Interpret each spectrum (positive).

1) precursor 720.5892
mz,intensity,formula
93.926,4,
95.084,7,
124.084,6,
184.074,100,
185.075,15,
224.018,5,
239.231,6,
282.285,4,
563.356,4,
577.518,17,C37H69O4+
578.523,6,
578.605,6,
606.541,6,
720.599,4,
Result: Likely formula C40H82NO7P ([M+H]+, ion C40H83NO7P+). Class: Glycerophospholipids. Confidence 0.84. Observed at 9.1 min.

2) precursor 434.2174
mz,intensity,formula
174.057,11,
175.061,29,C7H11O5+
176.065,14,
191.056,59,
270.153,11,C10H24NO7+
272.804,9,
276.159,14,C16H22NO3+
288.157,28,C17H22NO3+
290.173,82,C17H24NO3+
291.179,22,
302.175,20,C18H24NO3+
304.191,100,C18H26NO3+
305.191,21,C22H25O+
434.216,36,C23H32NO7+ (precursor)
Result: Tentative composition C23H32NO7+. Confidence 0.76. Observed at 5.8 min.

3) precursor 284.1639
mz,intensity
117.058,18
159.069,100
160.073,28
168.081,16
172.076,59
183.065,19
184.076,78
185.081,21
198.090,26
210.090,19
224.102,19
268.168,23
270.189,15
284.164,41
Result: Candidate ion formulas, none certain: C18H22NO2+ (score 0.85, explains 48%). If right, neutral C18H21NO2, [M+H]+. Under C18H22NO2+: peaks explained: 210.090 C14H12NO+, 198.090 C13H12NO+, 184.076 C12H10NO+, 172.076 C11H10NO+, 168.081 C12H10N+. Observed at 4.4 min.

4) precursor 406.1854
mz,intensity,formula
149.042,8,
172.976,7,
174.054,14,C10H8NO2+
175.061,35,
176.066,13,
188.072,11,
235.232,7,
248.136,7,
270.129,8,C20H16N+
274.138,8,
276.160,100,C16H22NO3+
277.161,34,
277.204,7,
406.181,11,C21H28NO7+ (precursor)
Result: Tentative composition C21H28NO7+. Confidence 0.58. Observed at 5.8 min.

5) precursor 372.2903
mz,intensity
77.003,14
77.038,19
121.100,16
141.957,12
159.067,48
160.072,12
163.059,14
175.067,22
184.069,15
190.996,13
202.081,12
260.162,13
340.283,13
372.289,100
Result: Tentative composition C24H38NO2+. Observed at 8.6 min.

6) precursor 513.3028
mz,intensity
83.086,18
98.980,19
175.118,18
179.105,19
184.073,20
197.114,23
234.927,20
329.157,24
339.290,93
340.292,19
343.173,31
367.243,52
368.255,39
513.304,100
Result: Precursor loses C6H10O4 to 367.243. Low-mass fragments fit 83.086 C6H11+. Observed at 7.0 min.

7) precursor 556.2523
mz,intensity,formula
117.056,17,
120.045,17,C7H6NO+
140.141,13,
167.122,15,
191.166,14,
258.149,19,C16H20NO2+
306.151,14,C12H21N5NaO3+
310.115,19,
314.206,14,
353.238,13,
400.257,14,
410.149,15,
429.191,14,
556.248,100,C29H35N5NaO5+ (precursor)
Result: Tentative composition C29H35N5NaO5+. This ion alone may not settle the call. Confidence 0.72. Observed at 5.4 min.

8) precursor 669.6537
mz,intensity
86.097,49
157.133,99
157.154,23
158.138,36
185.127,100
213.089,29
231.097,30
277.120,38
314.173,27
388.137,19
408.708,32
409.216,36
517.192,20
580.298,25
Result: Candidate ion formulas, none certain: C41H85N2O4+ (score 0.14, explains 43%). Low-mass fragments fit 86.097 C5H12N+. Often a marker: 86.097 (leucine or isoleucine immonium); isomers are possible. Observed at 3.6 min.

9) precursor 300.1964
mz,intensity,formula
106.065,18,C7H8N+
146.061,28,
147.067,11,
174.056,14,C10H8NO2+
175.062,100,
176.063,16,
186.054,54,C11H8NO2+
187.055,11,
188.070,54,C11H10NO2+
202.088,12,
224.104,10,
228.095,14,
284.164,11,C18H22NO2+ (CH4 lost)
300.197,17,C19H26NO2+ (precursor)
Result: Likely formula C19H25NO2 ([M+H]+, ion C19H26NO2+). Confidence 0.80. Observed at 8.3 min.
Possible structures for C19H25NO2 [M+H]+ (probability): 1-hydroxy-3-methyl-2-[(E)-non-2-enyl]quinolin-4-one, CCCCCCC=CCc1c(C)c(=O)c2ccccc2n1O: 0.10 | something else: 0.90

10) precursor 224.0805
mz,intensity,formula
77.041,13,
104.047,12,
121.006,13,
125.038,11,
125.920,10,
128.048,11,C9H6N+ (C4H4N2O lost)
130.040,12,C7H4N3+ (C6H6O lost)
131.971,12,
146.060,10,C9H8NO+ (C4H2N2 lost)
156.976,10,
172.062,11,
179.060,100,C12H7N2+ (CH3NO lost)
180.060,19,
190.903,11,
Result: Tentative composition C13H10N3O+. Confidence 0.63. Observed at 4.1 min.
Possible structures for C13H9N3O [M+H]+ (probability): phenazine-1-carboxamide, NC(=O)c1cccc2nc3ccccc3nc12: 0.34 | something else: 0.66

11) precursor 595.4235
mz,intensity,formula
104.106,4,
172.077,3,
185.083,5,
237.190,2,
284.203,6,
286.215,3,
296.202,27,C20H26NO+
297.203,13,
298.216,100,C20H28NO+
299.220,24,
300.223,3,
300.932,3,
308.195,3,
314.208,5,C20H28NO2+
Result: Tentative composition C40H55N2O2+. This scan alone may not settle the call. Confidence 0.79. Observed at 6.5 min.

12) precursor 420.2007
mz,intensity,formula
125.096,10,C8H13O+
175.063,16,
176.065,11,
191.057,19,
202.108,10,C9H16NO4+
222.053,12,C14H8NO2+
274.147,10,
275.153,10,
276.160,42,C16H22NO3+
288.154,13,
290.174,100,C17H24NO3+
291.175,15,
328.155,12,C19H22NO4+ (C3H8O3 lost)
420.205,11,C22H30NO7+ (precursor)
Result: Tentative composition C22H30NO7+. Confidence 0.58. Observed at 5.4 min.

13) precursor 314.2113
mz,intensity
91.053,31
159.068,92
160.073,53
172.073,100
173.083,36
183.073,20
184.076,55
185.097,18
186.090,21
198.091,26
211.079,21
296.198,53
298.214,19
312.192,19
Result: Precursor loses H2O to 296.198. Observed at 5.1 min.

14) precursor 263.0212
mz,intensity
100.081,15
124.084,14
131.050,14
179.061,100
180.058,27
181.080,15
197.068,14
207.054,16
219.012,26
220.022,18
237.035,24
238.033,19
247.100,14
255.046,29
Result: Tentative composition C13H8KN2O2+. This ion alone may not settle the call. Some main peaks are unassigned, so the spectrum may be mixed. Observed at 4.8 min.

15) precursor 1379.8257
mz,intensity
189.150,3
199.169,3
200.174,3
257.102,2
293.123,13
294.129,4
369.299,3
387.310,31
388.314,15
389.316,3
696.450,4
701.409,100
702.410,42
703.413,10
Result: The ion is C68H124NaO26+. This ion alone may not settle the call. Some main peaks are unassigned, so the spectrum may be mixed. Observed at 7.6 min.

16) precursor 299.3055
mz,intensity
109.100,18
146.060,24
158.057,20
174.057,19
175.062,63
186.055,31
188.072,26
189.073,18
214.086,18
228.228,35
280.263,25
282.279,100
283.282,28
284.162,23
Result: Tentative composition C18H39N2O+. Some main peaks are unassigned, so the spectrum may be mixed. Observed at 6.0 min.

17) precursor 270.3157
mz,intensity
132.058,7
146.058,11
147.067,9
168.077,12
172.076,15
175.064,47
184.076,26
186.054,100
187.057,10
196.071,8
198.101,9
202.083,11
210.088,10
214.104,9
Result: Tentative composition C18H40N+. Some main peaks are unassigned, so the spectrum may be mixed. Observed at 7.9 min.

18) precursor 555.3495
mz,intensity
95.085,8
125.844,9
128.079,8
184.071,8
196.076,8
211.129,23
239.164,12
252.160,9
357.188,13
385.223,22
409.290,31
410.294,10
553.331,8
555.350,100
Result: The ion is C28H52NaO9+. This scan alone may not settle the call. Observed at 8.0 min.

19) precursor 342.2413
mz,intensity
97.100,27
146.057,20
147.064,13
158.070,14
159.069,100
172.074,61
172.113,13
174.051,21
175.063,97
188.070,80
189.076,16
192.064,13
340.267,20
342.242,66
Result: The ion is C22H32NO2+. Observed at 8.2 min.

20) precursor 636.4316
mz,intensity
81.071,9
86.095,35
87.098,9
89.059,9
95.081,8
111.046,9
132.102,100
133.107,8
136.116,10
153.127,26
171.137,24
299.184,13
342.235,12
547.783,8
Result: Low-mass fragments fit 89.059 C4H9O2+, 86.095 C5H12N+, 81.071 C6H9+. Observed at 7.4 min.

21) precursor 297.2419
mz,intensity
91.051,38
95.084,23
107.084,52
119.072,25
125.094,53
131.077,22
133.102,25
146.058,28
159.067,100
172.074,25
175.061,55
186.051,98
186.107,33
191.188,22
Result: Not annotated. Observed at 7.4 min.

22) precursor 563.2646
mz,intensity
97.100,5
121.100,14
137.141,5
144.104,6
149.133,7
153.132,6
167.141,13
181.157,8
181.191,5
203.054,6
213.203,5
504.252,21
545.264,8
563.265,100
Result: Candidate ion formulas, none certain: C33H39O8+ (score 0.22, explains 55%). Low-mass fragments fit 149.133 C11H17+, 97.100 C7H13+. Observed at 8.4 min.

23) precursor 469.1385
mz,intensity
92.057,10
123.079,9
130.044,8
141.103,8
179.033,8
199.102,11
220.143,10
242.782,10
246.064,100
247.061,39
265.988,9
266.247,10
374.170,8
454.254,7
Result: Likely formula C13H9N3O ([2M+Na]+, ion C26H18N6NaO2+). This ion alone may not settle the call. Confidence 0.71. Observed at 4.4 min.

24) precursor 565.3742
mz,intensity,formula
161.045,13,
270.184,21,C18H24NO+
272.201,21,C18H26NO+
273.203,17,
276.161,12,
284.198,12,
288.193,47,
289.201,32,
292.167,57,
293.170,27,
294.183,100,
295.185,15,
325.322,18,C20H41N2O+
335.100,12,
Result: Tentative composition C36H50N2NaO2+. This ion alone may not settle the call. Confidence 0.80. Observed at 6.2 min.

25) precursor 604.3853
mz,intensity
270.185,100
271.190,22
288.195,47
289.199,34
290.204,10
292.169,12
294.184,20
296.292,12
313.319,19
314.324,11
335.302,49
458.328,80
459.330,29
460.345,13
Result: Precursor loses C6H10O4 to 458.328. Observed at 6.3 min.

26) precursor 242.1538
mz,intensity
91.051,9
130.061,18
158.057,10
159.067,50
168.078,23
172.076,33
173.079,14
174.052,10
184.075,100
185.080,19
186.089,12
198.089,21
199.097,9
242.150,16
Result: Candidate ion formulas, none certain: C16H20NO+ (score 0.88, explains 42%). If right, neutral C16H19NO, [M+H]+. Under C16H20NO+: main product ions: 198.089 C13H12NO+, 184.075 C12H10NO+, 172.076 C11H10NO+. Observed at 5.2 min.

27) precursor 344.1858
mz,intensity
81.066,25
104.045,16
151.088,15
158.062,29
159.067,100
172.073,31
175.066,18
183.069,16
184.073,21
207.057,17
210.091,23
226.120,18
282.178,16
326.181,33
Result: Tentative composition C20H26NO4+. Observed at 4.9 min.

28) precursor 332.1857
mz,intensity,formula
147.073,16,
159.067,100,
160.073,21,
162.081,16,
172.075,47,C11H10NO+
173.080,33,C8H13O4+
177.069,17,C14H9+
186.059,18,
186.090,18,C12H12NO+
199.098,39,
270.185,32,C18H24NO+ (CH2O3 lost)
272.166,19,
284.074,16,
314.173,25,C19H24NO3+ (H2O lost)
Result: Tentative composition C19H26NO4+. Confidence 0.84. Observed at 4.9 min.

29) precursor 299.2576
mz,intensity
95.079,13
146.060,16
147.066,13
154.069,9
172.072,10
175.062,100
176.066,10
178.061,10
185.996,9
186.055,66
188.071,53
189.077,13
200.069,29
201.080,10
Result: Unassigned. Observed at 7.7 min.

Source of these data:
Study organism: Homo sapiens
Instrument: maXis
Preparation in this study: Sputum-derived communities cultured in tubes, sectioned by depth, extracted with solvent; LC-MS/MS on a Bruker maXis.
Treatment: untreated
Material: sputum culture section
Title: 3D WinCF Tubes
Tags: cystic fibrosis
MassIVE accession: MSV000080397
